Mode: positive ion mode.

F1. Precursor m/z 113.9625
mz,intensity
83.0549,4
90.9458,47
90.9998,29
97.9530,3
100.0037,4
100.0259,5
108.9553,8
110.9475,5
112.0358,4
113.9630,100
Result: Reads as inorganic or metal-containing ion. A better scan would help confirm this. Confidence 0.57. Retention time: 6.9 min.

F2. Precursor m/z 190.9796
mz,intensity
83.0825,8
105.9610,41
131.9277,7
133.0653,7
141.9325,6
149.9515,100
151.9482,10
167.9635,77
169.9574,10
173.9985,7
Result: Reads as inorganic or metal-containing ion. Confidence 0.80. Retention time: 6.9 min.

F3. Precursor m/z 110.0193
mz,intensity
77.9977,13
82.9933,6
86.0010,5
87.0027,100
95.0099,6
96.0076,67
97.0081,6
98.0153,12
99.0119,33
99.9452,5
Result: Likely magnesium adduct ion: MgC2H7O2Na+. Confidence 0.81. Retention time: 7.1 min.

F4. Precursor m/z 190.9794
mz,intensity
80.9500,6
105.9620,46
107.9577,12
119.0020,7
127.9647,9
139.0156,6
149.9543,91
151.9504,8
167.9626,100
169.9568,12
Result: Reads as inorganic or metal-containing ion. Confidence 0.80. Retention time: 6.9 min.

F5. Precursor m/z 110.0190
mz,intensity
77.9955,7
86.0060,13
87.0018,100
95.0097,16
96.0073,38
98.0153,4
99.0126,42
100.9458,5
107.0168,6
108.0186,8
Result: Likely magnesium adduct ion: MgC2H7O2Na+. Confidence 0.81. Retention time: 7.1 min.

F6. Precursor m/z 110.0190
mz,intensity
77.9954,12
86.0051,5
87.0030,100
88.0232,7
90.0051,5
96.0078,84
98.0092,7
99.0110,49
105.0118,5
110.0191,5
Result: Likely magnesium adduct ion: MgC2H7O2Na+. Confidence 0.81. Retention time: 7.1 min.

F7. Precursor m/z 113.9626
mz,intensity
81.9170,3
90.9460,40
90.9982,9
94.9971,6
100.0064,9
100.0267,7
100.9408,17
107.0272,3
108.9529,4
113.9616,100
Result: Reads as inorganic or metal-containing ion. A better scan would help confirm this. Confidence 0.66. Retention time: 6.9 min.

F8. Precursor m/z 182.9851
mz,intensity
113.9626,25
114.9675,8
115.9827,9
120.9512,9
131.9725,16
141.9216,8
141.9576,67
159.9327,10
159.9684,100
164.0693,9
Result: Reads as inorganic or metal-containing ion. Confidence 0.80. Retention time: 6.9 min.

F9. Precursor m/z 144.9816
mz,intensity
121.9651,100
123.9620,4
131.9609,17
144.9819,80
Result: Reads as inorganic or metal-containing ion. Confidence 0.80. Retention time: 7.0 min.

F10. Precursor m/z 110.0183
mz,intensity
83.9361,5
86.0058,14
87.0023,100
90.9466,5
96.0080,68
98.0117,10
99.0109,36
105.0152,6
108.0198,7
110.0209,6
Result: Likely magnesium adduct ion: MgC2H7O2Na+. Confidence 0.81. Retention time: 7.0 min.

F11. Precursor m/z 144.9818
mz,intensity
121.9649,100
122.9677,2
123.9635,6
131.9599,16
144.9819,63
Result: Reads as inorganic or metal-containing ion. Confidence 0.80. Retention time: 7.1 min.

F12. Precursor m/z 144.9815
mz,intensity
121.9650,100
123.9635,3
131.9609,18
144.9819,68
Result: Reads as inorganic or metal-containing ion. Confidence 0.80. Retention time: 7.0 min.

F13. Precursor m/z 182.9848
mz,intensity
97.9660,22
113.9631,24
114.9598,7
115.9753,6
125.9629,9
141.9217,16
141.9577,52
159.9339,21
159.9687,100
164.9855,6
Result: Reads as inorganic or metal-containing ion. Confidence 0.80. Retention time: 7.0 min.

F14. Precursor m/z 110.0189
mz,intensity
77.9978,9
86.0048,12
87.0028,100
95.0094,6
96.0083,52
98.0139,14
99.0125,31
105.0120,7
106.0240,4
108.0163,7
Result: Likely magnesium adduct ion: MgC2H7O2Na+. Confidence 0.81. Retention time: 7.1 min.

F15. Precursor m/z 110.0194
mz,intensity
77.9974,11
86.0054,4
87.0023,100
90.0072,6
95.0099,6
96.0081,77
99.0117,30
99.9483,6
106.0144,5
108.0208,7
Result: Likely magnesium adduct ion: MgC2H7O2Na+. Confidence 0.81. Retention time: 7.0 min.

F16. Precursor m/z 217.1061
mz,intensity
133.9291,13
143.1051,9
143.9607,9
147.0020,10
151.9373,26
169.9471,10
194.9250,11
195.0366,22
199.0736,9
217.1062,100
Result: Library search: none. No formula scored well. Precursor loses C2H2O3 to 143.1051. Retention time: 7.0 min.

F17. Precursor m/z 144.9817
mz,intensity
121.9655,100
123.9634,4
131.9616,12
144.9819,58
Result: Reads as inorganic or metal-containing ion. Confidence 0.80. Retention time: 7.1 min.

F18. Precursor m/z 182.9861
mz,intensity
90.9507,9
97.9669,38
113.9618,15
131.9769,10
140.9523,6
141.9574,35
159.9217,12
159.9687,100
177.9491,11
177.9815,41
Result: Reads as inorganic or metal-containing ion. Confidence 0.80. Retention time: 7.0 min.

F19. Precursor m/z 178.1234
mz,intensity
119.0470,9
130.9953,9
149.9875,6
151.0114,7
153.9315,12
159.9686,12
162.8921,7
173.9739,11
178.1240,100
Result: Tentative composition C11H16NO+. A better scan would help confirm this. Retention time: 6.9 min.

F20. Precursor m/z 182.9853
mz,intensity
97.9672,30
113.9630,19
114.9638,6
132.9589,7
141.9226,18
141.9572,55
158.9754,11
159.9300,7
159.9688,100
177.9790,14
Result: Reads as inorganic or metal-containing ion. Confidence 0.80. Retention time: 6.9 min.

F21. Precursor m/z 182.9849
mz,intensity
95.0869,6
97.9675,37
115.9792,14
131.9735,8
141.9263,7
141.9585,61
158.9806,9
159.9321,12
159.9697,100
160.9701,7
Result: Reads as inorganic or metal-containing ion. Confidence 0.80. Retention time: 7.0 min.

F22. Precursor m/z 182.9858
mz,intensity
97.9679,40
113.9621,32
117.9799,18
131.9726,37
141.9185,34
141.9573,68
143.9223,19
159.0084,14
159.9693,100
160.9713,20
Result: Reads as inorganic or metal-containing ion. A better scan would help confirm this. Confidence 0.78. Retention time: 7.1 min.

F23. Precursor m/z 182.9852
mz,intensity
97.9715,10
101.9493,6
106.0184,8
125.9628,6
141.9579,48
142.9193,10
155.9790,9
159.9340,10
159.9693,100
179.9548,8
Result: Reads as inorganic or metal-containing ion. Confidence 0.80. Retention time: 6.9 min.

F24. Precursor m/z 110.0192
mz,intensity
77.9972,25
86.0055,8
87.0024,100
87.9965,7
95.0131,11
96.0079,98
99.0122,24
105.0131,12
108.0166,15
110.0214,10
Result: Likely magnesium adduct ion: MgC2H7O2Na+. Confidence 0.81. Retention time: 6.9 min.

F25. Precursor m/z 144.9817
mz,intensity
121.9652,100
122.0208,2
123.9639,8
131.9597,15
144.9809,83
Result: Reads as inorganic or metal-containing ion. Confidence 0.80. Retention time: 7.1 min.

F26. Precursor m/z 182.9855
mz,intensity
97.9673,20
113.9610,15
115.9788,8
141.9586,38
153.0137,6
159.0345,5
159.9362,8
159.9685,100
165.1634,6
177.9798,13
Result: Reads as inorganic or metal-containing ion. Confidence 0.80. Retention time: 7.1 min.

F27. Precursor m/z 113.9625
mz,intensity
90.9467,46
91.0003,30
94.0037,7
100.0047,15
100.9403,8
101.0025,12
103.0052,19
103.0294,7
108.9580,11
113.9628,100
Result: Reads as inorganic or metal-containing ion. A better scan would help confirm this. Confidence 0.52. Retention time: 6.9 min.

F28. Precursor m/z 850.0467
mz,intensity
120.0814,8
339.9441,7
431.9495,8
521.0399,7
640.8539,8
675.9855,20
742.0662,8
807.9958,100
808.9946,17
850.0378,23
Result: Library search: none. No formula scored well. Precursor loses C3H6 to 807.9958. Retention time: 6.9 min.

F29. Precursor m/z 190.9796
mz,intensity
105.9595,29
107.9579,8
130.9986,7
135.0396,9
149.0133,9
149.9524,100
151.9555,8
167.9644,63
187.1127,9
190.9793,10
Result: Reads as inorganic or metal-containing ion. Confidence 0.80. Retention time: 6.9 min.

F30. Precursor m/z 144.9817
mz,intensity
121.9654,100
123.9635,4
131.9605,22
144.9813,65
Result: Reads as inorganic or metal-containing ion. Confidence 0.80. Retention time: 7.1 min.

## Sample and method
Instrument: maXis
Run type: blank
Dataset: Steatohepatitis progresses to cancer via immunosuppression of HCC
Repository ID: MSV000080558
